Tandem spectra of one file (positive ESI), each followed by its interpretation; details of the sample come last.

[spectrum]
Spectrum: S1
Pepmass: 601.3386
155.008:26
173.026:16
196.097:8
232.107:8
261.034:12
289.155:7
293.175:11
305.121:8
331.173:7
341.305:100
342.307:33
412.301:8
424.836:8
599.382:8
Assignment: Tentatively the lipid LPI 18:0 (C27H53O12P, [M+H]+). Estimated probability 0.58. Observed at 7.2 min.
Peak formulas, by exact mass: m/z 293.175 C17H25O4+ | m/z 305.121 C13H21O8+ | m/z 331.173 C16H27O7+ | m/z 341.305 C21H41O3+

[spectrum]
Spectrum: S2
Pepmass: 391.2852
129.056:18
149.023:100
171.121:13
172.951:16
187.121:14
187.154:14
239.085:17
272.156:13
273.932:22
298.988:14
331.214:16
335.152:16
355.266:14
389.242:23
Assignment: Best ion formula, uncertain: C24H39O4+. Much of the strong signal is not assigned to this ion. Observed at 5.5 min.

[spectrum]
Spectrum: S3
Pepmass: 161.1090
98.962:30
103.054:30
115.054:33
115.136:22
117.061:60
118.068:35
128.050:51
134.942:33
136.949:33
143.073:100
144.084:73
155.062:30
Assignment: C10H13N2+; most likely C10H12N2 as [M+H]+. No structure assigned. Much of the strong signal is not assigned to this ion. Observed at 1.8 min.

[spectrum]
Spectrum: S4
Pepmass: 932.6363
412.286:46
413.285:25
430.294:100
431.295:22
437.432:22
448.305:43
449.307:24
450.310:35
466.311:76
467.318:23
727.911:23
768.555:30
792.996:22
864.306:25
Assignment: Best ion formula, uncertain: C52H87N2O12+. The selected precursor is its M+1 isotope peak. Estimated probability 0.61. Observed at 5.1 min.

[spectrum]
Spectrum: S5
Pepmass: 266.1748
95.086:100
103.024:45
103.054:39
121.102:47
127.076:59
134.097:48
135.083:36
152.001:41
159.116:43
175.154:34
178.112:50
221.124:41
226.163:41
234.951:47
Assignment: Best ion formula, uncertain: C15H24NO3+. Much of the strong signal is not assigned to this ion. Observed at 5.1 min.

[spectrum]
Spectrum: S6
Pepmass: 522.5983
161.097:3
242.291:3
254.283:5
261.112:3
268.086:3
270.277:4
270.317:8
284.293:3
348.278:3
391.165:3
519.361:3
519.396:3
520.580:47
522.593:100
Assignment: Best ion formula, uncertain: C36H76N+. Observed at 11.4 min.

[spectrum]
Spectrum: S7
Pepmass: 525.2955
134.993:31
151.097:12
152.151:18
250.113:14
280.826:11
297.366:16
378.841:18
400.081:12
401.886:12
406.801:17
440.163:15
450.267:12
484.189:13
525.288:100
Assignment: Best ion formula, uncertain: C22H46NaO12+. This ion alone may not settle the call. Observed at 3.8 min.

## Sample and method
The study covers: Acropora, Porites
Mass spectrometer: maXis
Sample metadata: transect sample: C; setting: Starbuck island; material: coral or algae tissue disc; extract: 70% methanol; method: maXis qTOF positive mode
Data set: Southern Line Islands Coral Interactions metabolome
